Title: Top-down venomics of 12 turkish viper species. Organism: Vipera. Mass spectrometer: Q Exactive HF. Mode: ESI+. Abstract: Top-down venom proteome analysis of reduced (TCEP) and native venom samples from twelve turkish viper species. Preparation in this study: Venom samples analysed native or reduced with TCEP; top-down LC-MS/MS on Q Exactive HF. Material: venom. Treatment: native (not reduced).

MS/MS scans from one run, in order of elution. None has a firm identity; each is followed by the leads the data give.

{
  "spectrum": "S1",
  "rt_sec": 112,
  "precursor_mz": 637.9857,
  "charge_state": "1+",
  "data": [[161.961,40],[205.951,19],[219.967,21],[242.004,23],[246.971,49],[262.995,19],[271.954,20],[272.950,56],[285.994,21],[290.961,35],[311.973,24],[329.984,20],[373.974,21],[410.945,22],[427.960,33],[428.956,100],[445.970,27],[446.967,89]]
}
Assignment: Likely inorganic or metal-containing ion.

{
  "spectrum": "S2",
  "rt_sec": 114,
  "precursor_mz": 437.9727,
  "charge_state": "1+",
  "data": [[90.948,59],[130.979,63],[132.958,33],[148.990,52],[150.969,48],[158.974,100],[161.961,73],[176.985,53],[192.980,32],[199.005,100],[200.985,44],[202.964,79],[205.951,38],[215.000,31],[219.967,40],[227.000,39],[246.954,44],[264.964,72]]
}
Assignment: Likely inorganic or metal-containing ion.

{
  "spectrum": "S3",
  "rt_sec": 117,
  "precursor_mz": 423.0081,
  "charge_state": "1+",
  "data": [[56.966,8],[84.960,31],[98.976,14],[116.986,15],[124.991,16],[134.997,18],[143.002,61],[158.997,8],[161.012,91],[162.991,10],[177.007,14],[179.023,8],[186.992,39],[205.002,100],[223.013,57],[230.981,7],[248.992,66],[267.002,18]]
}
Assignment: Likely metal adduct ion.

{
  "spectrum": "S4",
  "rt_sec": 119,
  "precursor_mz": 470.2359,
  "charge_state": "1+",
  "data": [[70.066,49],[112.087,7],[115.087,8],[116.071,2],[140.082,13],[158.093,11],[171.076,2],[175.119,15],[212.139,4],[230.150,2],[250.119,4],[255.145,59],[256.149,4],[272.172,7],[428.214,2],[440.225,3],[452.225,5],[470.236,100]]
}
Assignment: Likely formula C19H31N7O7 ([M+H]+, ion C19H32N7O7+). Class: Polypeptides.
Peaks:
- 70.066: C4H8N+
- 112.087: C5H10N3+
- 115.087: C5H11N2O+
- 140.082: C6H10N3O+
- 158.093: C6H12N3O2+
- 175.119: C6H15N4O2+
- 212.139: C10H18N3O2+
- 250.119: C12H16N3O3+
- 272.172: C11H22N5O3+
- 440.225: C18H30N7O6+
- 452.225: C19H30N7O6+
- 470.236: C19H32N7O7+ precursor

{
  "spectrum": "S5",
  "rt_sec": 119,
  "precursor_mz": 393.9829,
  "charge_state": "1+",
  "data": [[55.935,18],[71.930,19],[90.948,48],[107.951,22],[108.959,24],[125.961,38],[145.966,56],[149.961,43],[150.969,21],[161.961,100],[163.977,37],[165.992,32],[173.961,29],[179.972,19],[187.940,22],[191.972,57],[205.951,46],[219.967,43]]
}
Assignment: Likely inorganic or metal-containing ion.

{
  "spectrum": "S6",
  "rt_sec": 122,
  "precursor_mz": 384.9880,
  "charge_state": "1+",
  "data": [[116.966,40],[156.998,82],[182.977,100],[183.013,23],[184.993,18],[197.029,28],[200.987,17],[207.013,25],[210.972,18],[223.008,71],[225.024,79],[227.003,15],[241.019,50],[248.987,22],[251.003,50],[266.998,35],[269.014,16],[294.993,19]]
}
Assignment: Ranked ion formulas (unconfirmed): C14H11O9P2+ 0.43. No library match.

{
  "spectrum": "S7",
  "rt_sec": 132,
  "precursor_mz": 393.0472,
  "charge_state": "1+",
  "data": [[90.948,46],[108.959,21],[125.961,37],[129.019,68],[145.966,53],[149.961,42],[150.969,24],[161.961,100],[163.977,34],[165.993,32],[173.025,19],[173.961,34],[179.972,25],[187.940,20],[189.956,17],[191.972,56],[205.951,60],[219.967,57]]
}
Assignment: Likely inorganic or metal-containing ion.

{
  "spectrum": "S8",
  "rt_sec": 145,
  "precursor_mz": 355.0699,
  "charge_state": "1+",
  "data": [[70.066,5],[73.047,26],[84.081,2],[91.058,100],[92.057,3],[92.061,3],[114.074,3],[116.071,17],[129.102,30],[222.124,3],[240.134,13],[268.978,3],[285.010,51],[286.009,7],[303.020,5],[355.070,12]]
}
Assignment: Likely siloxane background ion.

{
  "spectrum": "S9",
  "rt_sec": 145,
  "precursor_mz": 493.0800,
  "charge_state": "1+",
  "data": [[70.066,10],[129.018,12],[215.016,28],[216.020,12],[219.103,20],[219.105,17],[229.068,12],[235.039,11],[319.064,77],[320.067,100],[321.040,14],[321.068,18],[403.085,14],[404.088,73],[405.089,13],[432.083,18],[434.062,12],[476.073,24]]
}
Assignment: Ion formula C16H22NaO16+; adduct and structure open. A better scan would help confirm this.

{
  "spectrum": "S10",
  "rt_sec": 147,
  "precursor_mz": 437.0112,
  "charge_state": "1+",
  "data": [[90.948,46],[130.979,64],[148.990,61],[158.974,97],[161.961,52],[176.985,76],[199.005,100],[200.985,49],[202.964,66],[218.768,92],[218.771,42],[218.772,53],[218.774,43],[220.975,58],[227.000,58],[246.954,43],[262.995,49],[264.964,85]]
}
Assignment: Likely inorganic or metal-containing ion.

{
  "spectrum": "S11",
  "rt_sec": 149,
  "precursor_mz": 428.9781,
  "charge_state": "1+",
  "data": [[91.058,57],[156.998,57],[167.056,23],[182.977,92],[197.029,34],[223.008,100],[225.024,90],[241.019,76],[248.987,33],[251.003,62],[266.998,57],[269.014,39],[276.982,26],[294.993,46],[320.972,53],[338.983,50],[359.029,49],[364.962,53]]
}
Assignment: Mass differences fit CH2O2 + H2O to 364.962. No formula scored well. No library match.

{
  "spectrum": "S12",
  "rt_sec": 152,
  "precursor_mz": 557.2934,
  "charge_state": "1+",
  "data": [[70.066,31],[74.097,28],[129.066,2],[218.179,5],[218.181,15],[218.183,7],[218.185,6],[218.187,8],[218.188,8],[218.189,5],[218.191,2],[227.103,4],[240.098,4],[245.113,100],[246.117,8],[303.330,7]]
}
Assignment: Small ions: 74.097 C4H12N+, 70.066 C4H8N+. Possible markers: 70.066 (proline immonium). No formula scored well. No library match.

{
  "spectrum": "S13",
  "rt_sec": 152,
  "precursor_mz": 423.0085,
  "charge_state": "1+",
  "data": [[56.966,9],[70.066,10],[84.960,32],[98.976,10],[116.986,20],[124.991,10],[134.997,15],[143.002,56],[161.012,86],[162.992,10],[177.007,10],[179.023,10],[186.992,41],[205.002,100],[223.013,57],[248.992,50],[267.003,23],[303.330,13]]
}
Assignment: Likely metal adduct ion.

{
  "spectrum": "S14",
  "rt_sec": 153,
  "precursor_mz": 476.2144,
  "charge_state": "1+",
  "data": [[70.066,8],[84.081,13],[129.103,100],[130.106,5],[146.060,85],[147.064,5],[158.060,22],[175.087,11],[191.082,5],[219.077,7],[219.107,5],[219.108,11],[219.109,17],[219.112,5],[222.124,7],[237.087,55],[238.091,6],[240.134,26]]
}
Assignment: Likely formula C22H29N5O7 ([M+H]+, ion C22H30N5O7+).
Peaks:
- 70.066: C4H8N+
- 84.081: C5H10N+
- 129.103: C6H13N2O+
- 146.060: C9H8NO+
- 158.060: C10H8NO+
- 175.087: C10H11N2O+
- 191.082: C10H11N2O2+
- 219.077: C11H11N2O3+
- 219.109: C7H15N4O4+
- 222.124: C11H16N3O2+
- 237.087: C11H13N2O4+
- 240.134: C11H18N3O3+
Candidates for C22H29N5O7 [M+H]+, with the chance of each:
- NCCCCC(NC(=O)C1CCC(=O)N1)C(=O)NC(CC1(O)C(=O)Nc2ccccc21)C(=O)O (in silico) 0.19
- not listed 0.81

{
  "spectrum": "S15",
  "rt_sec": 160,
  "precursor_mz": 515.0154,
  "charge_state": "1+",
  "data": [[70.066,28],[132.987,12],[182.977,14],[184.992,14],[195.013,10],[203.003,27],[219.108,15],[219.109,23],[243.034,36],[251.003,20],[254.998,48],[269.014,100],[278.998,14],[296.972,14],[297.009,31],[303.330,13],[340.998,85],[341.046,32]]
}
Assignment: Small ions: 70.066 C4H8N+. Possible markers: 70.066 (proline immonium). No formula scored well. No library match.

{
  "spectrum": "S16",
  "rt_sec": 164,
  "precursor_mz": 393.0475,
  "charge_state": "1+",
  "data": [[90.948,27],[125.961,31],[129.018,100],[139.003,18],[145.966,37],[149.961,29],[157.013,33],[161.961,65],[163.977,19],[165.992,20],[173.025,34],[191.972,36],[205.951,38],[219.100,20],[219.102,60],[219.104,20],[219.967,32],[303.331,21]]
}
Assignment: Likely inorganic or metal-containing ion.

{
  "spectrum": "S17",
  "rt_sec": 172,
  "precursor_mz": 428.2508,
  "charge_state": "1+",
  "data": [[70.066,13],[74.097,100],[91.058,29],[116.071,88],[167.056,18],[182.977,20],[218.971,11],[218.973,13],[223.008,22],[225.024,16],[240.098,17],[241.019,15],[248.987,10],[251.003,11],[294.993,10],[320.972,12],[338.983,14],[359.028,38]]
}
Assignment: Small ions: 116.071 C5H10NO2+, 74.097 C4H12N+, 70.066 C4H8N+. No formula scored well. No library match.

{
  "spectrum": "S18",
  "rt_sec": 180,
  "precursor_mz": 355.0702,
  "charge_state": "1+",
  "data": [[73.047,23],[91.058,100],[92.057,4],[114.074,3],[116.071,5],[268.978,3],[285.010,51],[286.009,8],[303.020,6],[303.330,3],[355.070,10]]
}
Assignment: Likely siloxane background ion.

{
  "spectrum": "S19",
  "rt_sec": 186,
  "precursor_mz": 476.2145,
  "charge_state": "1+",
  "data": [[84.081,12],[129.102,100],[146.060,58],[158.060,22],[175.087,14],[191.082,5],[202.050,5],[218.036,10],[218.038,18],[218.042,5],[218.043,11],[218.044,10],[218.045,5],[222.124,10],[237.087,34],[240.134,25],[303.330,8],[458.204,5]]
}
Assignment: Likely formula C22H29N5O7 ([M+H]+, ion C22H30N5O7+).
Peaks:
- 84.081: C5H10N+
- 129.102: C6H13N2O+
- 146.060: C9H8NO+
- 158.060: C10H8NO+
- 175.087: C10H11N2O+
- 191.082: C10H11N2O2+
- 202.050: C11H8NO3+
- 218.042: C6H8N3O6+
- 218.043: C8H10O7+•
- 218.044: C9H6N4O3+•
- 218.045: C11H8NO4+
- 222.124: C11H16N3O2+
- 237.087: C11H13N2O4+
- 240.134: C11H18N3O3+
- 458.204: C22H28N5O6+
Candidates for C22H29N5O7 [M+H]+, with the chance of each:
- NCCCCC(NC(=O)C1CCC(=O)N1)C(=O)NC(CC1(O)C(=O)Nc2ccccc21)C(=O)O (in silico) 0.19
- not listed 0.81

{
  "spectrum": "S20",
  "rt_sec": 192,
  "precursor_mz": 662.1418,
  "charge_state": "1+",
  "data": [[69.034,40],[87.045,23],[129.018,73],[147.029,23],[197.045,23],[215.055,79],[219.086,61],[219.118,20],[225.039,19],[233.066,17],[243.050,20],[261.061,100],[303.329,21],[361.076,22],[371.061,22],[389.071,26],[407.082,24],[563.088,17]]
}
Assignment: Likely formula C22H28O22 ([M+NH4]+, ion C22H32NO22+). Class: Carboxylic acids and derivatives.
Peaks:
- 69.034: C4H5O+
- 87.045: C4H7O2+
- 129.018: C5H5O4+
- 147.029: C5H7O5+
- 197.045: C9H9O5+
- 215.055: C9H11O6+
- 219.118: C17H15+
- 225.039: C10H9O6+
- 233.066: C9H13O7+
- 243.050: C10H11O7+
- 261.061: C10H13O8+
- 361.076: C14H17O11+
- 371.061: C15H15O11+
- 389.071: C15H17O12+
- 407.082: C15H19O13+
Candidates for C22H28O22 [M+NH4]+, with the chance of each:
- O=C(O)CC(O)(CC(=O)OCC(O)C(COC(=O)CC(O)(CC(=O)O)C(=O)O)OC(=O)CC(O)(CC(=O)O)C(=O)O)C(=O)O (in silico) 0.12
- O=C(O)CC(O)(CC(=O)OCC(OC(=O)CC(O)(CC(=O)O)C(=O)O)C(CO)OC(=O)CC(O)(CC(=O)O)C(=O)O)C(=O)O (in silico) 0.03
- not listed 0.85

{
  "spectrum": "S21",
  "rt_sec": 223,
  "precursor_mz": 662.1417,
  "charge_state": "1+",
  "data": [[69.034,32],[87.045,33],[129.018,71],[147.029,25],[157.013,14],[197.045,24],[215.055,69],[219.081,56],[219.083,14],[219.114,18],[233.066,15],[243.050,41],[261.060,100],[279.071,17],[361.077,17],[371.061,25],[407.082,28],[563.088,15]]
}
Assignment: Likely formula C22H28O22 ([M+NH4]+, ion C22H32NO22+). Class: Carboxylic acids and derivatives.
Peaks:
- 69.034: C4H5O+
- 87.045: C4H7O2+
- 129.018: C5H5O4+
- 147.029: C5H7O5+
- 157.013: C6H5O5+
- 197.045: C9H9O5+
- 215.055: C9H11O6+
- 219.081: C16H11O+
- 233.066: C9H13O7+
- 243.050: C10H11O7+
- 261.060: C10H13O8+
- 279.071: C10H15O9+
- 361.077: C14H17O11+
- 407.082: C15H19O13+
- 563.088: C21H23O18+
Candidates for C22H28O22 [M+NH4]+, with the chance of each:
- O=C(O)CC(O)(CC(=O)OCC(O)C(COC(=O)CC(O)(CC(=O)O)C(=O)O)OC(=O)CC(O)(CC(=O)O)C(=O)O)C(=O)O (in silico) 0.12
- O=C(O)CC(O)(CC(=O)OCC(OC(=O)CC(O)(CC(=O)O)C(=O)O)C(CO)OC(=O)CC(O)(CC(=O)O)C(=O)O)C(=O)O (in silico) 0.03
- not listed 0.85

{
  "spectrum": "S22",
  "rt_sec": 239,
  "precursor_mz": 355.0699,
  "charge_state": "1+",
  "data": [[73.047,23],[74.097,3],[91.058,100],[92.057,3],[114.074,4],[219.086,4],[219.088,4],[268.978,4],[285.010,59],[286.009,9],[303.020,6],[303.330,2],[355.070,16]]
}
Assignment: Likely siloxane background ion.

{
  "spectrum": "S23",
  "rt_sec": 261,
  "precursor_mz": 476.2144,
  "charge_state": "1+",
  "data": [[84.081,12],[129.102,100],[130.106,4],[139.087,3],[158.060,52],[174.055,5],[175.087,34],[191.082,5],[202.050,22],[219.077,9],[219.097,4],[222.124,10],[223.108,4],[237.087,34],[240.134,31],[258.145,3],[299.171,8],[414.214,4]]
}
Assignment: Likely formula C22H29N5O7 ([M+H]+, ion C22H30N5O7+).
Peaks:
- 84.081: C5H10N+
- 129.102: C6H13N2O+
- 158.060: C10H8NO+
- 174.055: C10H8NO2+
- 175.087: C10H11N2O+
- 191.082: C10H11N2O2+
- 202.050: C11H8NO3+
- 219.077: C11H11N2O3+
- 222.124: C11H16N3O2+
- 223.108: C11H15N2O3+
- 237.087: C11H13N2O4+
- 240.134: C11H18N3O3+
- 299.171: C13H23N4O4+
Candidates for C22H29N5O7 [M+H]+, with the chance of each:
- NCCCCC(NC(=O)C1CCC(=O)N1)C(=O)NC(CC1(O)C(=O)Nc2ccccc21)C(=O)O (in silico) 0.19
- not listed 0.81

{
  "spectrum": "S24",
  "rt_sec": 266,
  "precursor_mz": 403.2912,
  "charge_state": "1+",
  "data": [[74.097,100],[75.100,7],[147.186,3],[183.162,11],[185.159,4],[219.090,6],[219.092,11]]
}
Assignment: Small ions: 74.097 C4H12N+. Ranked ion formulas (unconfirmed): C19H39N4O5+ 0.32. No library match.

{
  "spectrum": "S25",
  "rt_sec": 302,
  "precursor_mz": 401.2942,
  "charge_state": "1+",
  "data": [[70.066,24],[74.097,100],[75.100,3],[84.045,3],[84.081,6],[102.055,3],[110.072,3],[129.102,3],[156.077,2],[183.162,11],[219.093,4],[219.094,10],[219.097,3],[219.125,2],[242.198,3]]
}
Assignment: Small ions: 84.081 C5H10N+, 74.097 C4H12N+, 70.066 C4H8N+. Possible markers: 70.066 (proline immonium). No formula scored well. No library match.
